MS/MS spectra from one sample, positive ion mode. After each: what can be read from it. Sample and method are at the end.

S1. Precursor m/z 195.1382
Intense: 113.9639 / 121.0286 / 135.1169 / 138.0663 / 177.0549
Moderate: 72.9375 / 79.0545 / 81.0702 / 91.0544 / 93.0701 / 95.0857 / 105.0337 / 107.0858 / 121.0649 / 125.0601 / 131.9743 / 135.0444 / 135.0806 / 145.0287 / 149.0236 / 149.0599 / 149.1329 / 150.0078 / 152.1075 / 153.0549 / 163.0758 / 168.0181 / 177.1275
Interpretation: Ion formula C12H19O2+; adduct and structure open. Eluted at 4.1 min.

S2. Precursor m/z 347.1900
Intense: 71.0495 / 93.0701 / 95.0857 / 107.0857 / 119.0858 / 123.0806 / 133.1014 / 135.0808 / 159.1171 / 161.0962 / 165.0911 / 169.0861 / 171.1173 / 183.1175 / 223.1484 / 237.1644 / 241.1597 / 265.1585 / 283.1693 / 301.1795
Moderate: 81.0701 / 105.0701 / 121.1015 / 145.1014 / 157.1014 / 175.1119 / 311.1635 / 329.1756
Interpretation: Candidate ion formulas, none certain: C19H28N2O2P+, score 0.14. Small ions: 171.1173 C13H15+, 159.1171 C12H15+, 157.1014 C12H13+, 145.1014 C11H13+, 133.1014 C10H13+, 121.1015 C9H13+, 119.0858 C9H11+, 107.0857 C8H11+, 105.0701 C8H9+, 95.0857 C7H11+, 93.0701 C7H9+, 81.0701 C6H9+, 71.0495 C4H7O+. Eluted at 4.1 min.

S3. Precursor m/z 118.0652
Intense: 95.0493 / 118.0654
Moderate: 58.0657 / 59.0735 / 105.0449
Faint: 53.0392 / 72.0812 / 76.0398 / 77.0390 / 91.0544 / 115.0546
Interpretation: Ion formula C8H8N+; adduct and structure open. Eluted at 4.1 min.

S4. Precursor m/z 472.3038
Intense: 472.3042 [C26H43NNaO5+ precursor]
Moderate: 454.2934 [C26H41NNaO4+ loss of H2O]
Faint: 81.0701 / 98.0215 [C2H5NNaO2+] / 180.1024 [C10H14NO2+] / 279.2063 / 297.2128 / 455.2967
Interpretation: [M+Na]+ of C26H43NO5; probably Glycoursodeoxycholic acid, CC(CCC(=O)NCC(=O)O)C1CCC2C3C(O)CC4CC(O)CCC4(C)C3CCC12C or a near isomer. Confidence 0.79. Eluted at 4.1 min.
Candidates for C26H43NO5 [M+Na]+, with the chance of each: Glycoursodeoxycholic acid, CC(CCC(=O)NCC(=O)O)C1CCC2C3C(O)CC4CC(O)CCC4(C)C3CCC12C 0.21 | Glycohyodeoxycholic acid, CC(CCC(=O)NCC(=O)O)C1CCC2C3CC(O)C4CC(O)CCC4(C)C3CCC12C 0.07 | glycodeoxycholic acid, CC(CCC(=O)NCC(=O)O)C1CCC2C3CCC4CC(O)CCC4(C)C3CC(O)C12C 0.06 | something else 0.66

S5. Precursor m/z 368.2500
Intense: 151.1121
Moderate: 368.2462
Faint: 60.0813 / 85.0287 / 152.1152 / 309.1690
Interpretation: Small ions: 85.0287 C4H5O2+, 60.0813 C3H10N+. Eluted at 4.1 min.

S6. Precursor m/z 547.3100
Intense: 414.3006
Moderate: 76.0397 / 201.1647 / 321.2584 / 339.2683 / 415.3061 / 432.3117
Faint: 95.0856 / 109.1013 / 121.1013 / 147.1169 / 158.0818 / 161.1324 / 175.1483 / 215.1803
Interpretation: Small ions: 158.0818 C7H12NO3+, 76.0397 C2H6NO2+. Eluted at 4.1 min.

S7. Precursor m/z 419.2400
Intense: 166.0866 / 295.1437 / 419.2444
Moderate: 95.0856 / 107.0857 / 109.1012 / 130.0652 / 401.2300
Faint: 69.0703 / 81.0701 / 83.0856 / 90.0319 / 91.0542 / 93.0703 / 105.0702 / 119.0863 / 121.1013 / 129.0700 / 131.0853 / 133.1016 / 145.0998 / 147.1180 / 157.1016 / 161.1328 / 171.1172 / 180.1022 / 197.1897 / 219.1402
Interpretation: Ion formula probably C24H35O6+. A better scan would help confirm this. Eluted at 4.1 min.

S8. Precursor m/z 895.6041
Intense: 309.2573 [C23H33+] / 355.2637 [C24H35O2+] / 448.3063 [C26H42NO5+]
Moderate: 145.1014 [C11H13+] / 149.1328 [C11H17+] / 337.2527 [C24H33O+] / 373.2744 [C24H37O3+] / 430.2957 [C26H40NO4+] / 449.3095
Faint: 76.0397 / 107.0856 / 147.1171 / 161.1327 / 199.1481 [C15H19+] / 201.1642 / 213.1644 / 215.1797 [C16H23+] / 227.1437 / 245.1534 [C16H21O2+] / 310.2607 / 319.2419 [C24H31+] / 356.2672 / 412.2856 [C26H38NO3+]
Interpretation: Ion formula probably C52H83N2O10+. Likely class: Steroids and steroid derivatives. Confidence 0.89. Eluted at 4.2 min.

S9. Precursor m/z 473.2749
Intense: 67.0547 [C5H7+] / 69.0703 [C5H9+] / 81.0702 [C6H9+] / 93.0701 [C7H9+] / 95.0857 [C7H11+] / 109.1013 [C8H13+] / 121.1013 [C9H13+] / 279.2318 [C18H31O2+]
Moderate: 55.0548 [C4H7+] / 79.0545 [C6H7+] / 83.0856 [C6H11+] / 97.1013 [C7H13+] / 107.0857 [C8H11+] / 119.0857 [C9H11+] / 123.1169 [C9H15+] / 125.0963 [C8H13O+] / 131.0858 [C10H11+] / 133.1014 [C10H13+] / 135.1169 [C10H15+] / 137.1325 [C10H17+] / 139.1119 [C9H15O+] / 141.0182 [C6H5O4+] / 147.1169 [C11H15+] / 161.1328 [C12H17+] / 203.1275 [C10H19O4+] / 243.2114 [C18H27+] / 261.2218 [C18H29O+] / 419.2425 [C24H35O6+ loss of 3 H2O]
Interpretation: Ion formula probably C24H41O9+. Confidence 0.64. Eluted at 4.2 min.

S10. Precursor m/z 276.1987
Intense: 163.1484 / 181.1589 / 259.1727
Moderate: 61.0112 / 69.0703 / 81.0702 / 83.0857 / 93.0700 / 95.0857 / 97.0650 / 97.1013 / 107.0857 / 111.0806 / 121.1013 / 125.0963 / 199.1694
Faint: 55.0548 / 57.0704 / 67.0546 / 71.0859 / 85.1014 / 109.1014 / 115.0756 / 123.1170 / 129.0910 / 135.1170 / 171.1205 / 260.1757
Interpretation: Candidate ion formulas, none certain: C14H30NO2S+, score 0.77. The first would be C14H29NO2S as [M+H]+. If C14H30NO2S+: peaks explained: 259.1727 C14H27O2S+, 199.1694 C12H23O2+, 181.1589 C12H21O+, 171.1205 C10H19S+, 163.1484 C12H19+, 135.1170 C10H15+, 129.0910 C7H13O2+, 125.0963 C8H13O+, 123.1170 C9H15+, 121.1013 C9H13+, 115.0756 C6H11O2+, 111.0806 C7H11O+, 109.1014 C8H13+, 107.0857 C8H11+, 97.1013 C7H13+, 97.0650 C6H9O+, 95.0857 C7H11+, 93.0700 C7H9+, 85.1014 C6H13+, 83.0857 C6H11+, 81.0702 C6H9+, 71.0859 C5H11+, 69.0703 C5H9+, 67.0546 C5H7+, 61.0112 C2H5S+, 57.0704 C4H9+, 55.0548 C4H7+. Mass differences fit NH3 to 259.1727. Eluted at 4.2 min.

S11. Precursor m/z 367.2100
Intense: 313.1797 [C20H25O3+ loss of 3 H2O] / 331.1906 [C20H27O4+ loss of 2 H2O] / 367.2100 [C20H31O6+ precursor]
Moderate: 81.0702 [C6H9+] / 85.0286 [C4H5O2+] / 93.0699 [C7H9+] / 95.0856 [C7H11+] / 105.0700 [C8H9+] / 107.0856 [C8H11+] / 121.1016 [C9H13+] / 131.0859 [C10H11+] / 135.0804 [C9H11O+] / 145.1013 [C11H13+] / 149.0963 [C10H13O+] / 159.1173 [C12H15+] / 183.1168 [C14H15+] / 187.1118 [C13H15O+] / 201.1278 [C14H17O+] / 229.1228 / 249.1635 [C19H21+] / 267.1747 [C19H23O+] / 271.1690 [C18H23O2+ loss of C2H8O4] / 285.1852 [C19H25O2+ loss of CH6O4] / 289.1798 [C18H25O3+ loss of C2H6O3] / 295.1689 [C20H23O2+ loss of H8O4] / 303.1938 / 307.1897 [C18H27O4+ loss of C2H4O2] / 349.2006 [C20H29O5+ loss of H2O]
Interpretation: C20H31O6+; most likely C20H30O6 as [M+H]+. No structure assigned. A better scan would help confirm this. Confidence 0.75. Eluted at 4.2 min.

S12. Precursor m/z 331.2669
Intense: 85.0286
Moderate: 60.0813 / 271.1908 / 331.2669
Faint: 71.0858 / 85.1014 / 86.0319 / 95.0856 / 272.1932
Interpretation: Ion formula probably C18H36NO4+. Likely class: Fatty Acyls. The selected precursor is its M+1 isotope peak. Confidence 0.88. Eluted at 4.2 min.

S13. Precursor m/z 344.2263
Intense: 77.0059 [C2H5OS+] / 94.0322 [C2H8NOS+]
Moderate: 148.0758 [C9H10NO+] / 240.2323 [C15H30NO+]
Faint: 58.9956 / 81.0702 [C6H9+] / 85.0287 / 95.0856 / 121.1013 / 241.2350 / 263.2004
Interpretation: Ion formula probably C18H34NO3S+. A better scan would help confirm this. Confidence 0.89. Eluted at 4.2 min.

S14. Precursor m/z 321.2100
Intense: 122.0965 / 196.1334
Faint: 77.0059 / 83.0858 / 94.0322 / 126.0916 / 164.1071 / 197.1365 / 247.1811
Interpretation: Small ions: 122.0965 C8H12N+, 83.0858 C6H11+. Eluted at 4.2 min.

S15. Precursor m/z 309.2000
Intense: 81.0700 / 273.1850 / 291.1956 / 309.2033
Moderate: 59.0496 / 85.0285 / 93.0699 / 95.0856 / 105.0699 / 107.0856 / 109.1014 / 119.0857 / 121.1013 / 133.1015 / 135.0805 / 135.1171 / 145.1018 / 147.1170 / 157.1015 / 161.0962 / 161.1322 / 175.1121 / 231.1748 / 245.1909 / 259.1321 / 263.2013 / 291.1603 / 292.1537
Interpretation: Small ions: 161.1322 C12H17+, 147.1170 C11H15+, 145.1018 C11H13+, 135.1171 C10H15+, 133.1015 C10H13+, 121.1013 C9H13+, 119.0857 C9H11+, 109.1014 C8H13+, 107.0856 C8H11+, 105.0699 C8H9+, 95.0856 C7H11+, 93.0699 C7H9+, 85.0285 C4H5O2+, 81.0700 C6H9+, 59.0496 C3H7O+. Eluted at 4.2 min.

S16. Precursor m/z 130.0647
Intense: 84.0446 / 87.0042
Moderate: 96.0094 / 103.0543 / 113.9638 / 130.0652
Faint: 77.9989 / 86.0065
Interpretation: Ion formula probably C9H8N+. May be an in-source fragment. Much of the strong signal is not assigned to this ion. Eluted at 4.2 min.

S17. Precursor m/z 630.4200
Intense: 383.3311 / 401.3420 [C27H45O2+]
Moderate: 81.0702 [C6H9+] / 85.0649 [C5H9O+] / 95.0856 [C7H11+] / 99.0806 [C6H11O+] / 107.0857 [C8H11+] / 109.1013 [C8H13+] / 121.1011 [C9H13+] / 135.1170 [C10H15+] / 141.0182 [C6H5O4+] / 143.1072 [C8H15O2+] / 149.1329 [C11H17+] / 163.1478 [C12H19+] / 201.1640 [C15H21+] / 203.1801 [C15H23+] / 215.1799 [C16H23+] / 229.1945 [C17H25+] / 255.2109 [C19H27+] / 283.2424 [C21H31+] / 365.3202
Faint: 93.0701 [C7H9+] / 125.0965 [C8H13O+] / 147.1177 [C11H15+] / 175.1477 [C13H19+] / 187.1485 [C14H19+] / 189.1641 [C14H21+] / 384.3353
Interpretation: C33H60NO10+; most likely C33H56O10 as [M+NH4]+. No structure assigned. Likely class: Steroids and steroid derivatives. Confidence 0.95. Eluted at 4.2 min.

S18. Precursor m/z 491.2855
Intense: 81.0701 [C6H9+] / 95.0857 [C7H11+] / 279.2317 [C18H31O2+]
Moderate: 67.0547 [C5H7+] / 69.0703 [C5H9+] / 79.0546 [C6H7+] / 83.0858 [C6H11+] / 93.0700 [C7H9+] / 97.1013 [C7H13+] / 107.0857 [C8H11+] / 109.1013 [C8H13+] / 121.1013 [C9H13+] / 123.1169 [C9H15+] / 125.0962 [C8H13O+] / 135.1169 [C10H15+] / 137.1326 [C10H17+] / 139.1120 [C9H15O+] / 141.0183 [C6H5O4+] / 147.1170 [C11H15+] / 173.1173 [C9H17O3+] / 189.1121 [C9H17O4+] / 261.2213 [C18H29O+] / 280.2349 / 297.2421 [C18H33O3+]
Faint: 119.0857 [C9H11+] / 149.1327 [C11H17+] / 173.1327 [C13H17+] / 185.1173 [C10H17O3+]
Interpretation: C24H43O10+; most likely C24H42O10 as [M+H]+. No structure assigned. Confidence 0.87. Eluted at 4.2 min.
Candidates for C24H42O10 [M+H]+, with the chance of each: 9-Hydroxy-10-O-glucuronoside-12Z-octadecenoate, CCCCCC=CCC(OC1OC(C(=O)O)C(O)C(O)C1O)C(O)CCCCCCCC(=O)O 0.10 | 12-Hydroxy-13-O-glucuronoside-octadec-9Z-enoate, CCCCCC(O)C(CC=CCCCCCCCC(=O)O)OC1OC(C(=O)O)C(O)C(O)C1O 0.08 | 12-O-Glucuronoside-13-hydroxyoctadec-9Z-enoate, CCCCCC(OC1OC(C(=O)O)C(O)C(O)C1O)C(O)CC=CCCCCCCCC(=O)O 0.08 | something else 0.74

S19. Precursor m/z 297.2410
Intense: 67.0546 [C5H7+] / 69.0703 [C5H9+] / 81.0701 [C6H9+] / 95.0856 [C7H11+] / 97.1013 [C7H13+] / 107.0857 [C8H11+] / 109.1013 [C8H13+] / 121.1013 [C9H13+] / 125.0963 [C8H13O+] / 279.2316 [C18H31O2+ loss of H2O]
Moderate: 55.0548 [C4H7+] / 79.0545 [C6H7+] / 83.0858 [C6H11+] / 85.0648 [C5H9O+] / 93.0700 [C7H9+] / 97.0648 [C6H9O+] / 119.0855 [C9H11+] / 123.1169 [C9H15+] / 131.0859 [C10H11+] / 133.1013 [C10H13+] / 135.1169 [C10H15+] / 137.1327 [C10H17+] / 139.1116 [C9H15O+] / 147.1169 [C11H15+] / 173.1328 / 189.1121 / 243.2114 [C18H27+ loss of 3 H2O] / 261.2214 [C18H29O+ loss of 2 H2O]
Interpretation: Ion formula C18H33O3+; adduct and structure open. A better scan would help confirm this. Confidence 0.95. Eluted at 4.2 min.

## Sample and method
Source: Homo sapiens
Mass spectrometer: Q Exactive
Sample: extract: methanol; clinical group: healthy; method: C18 positive ESI, Q Exactive; material: urine
Study: Amerindians UrbanizationGradient
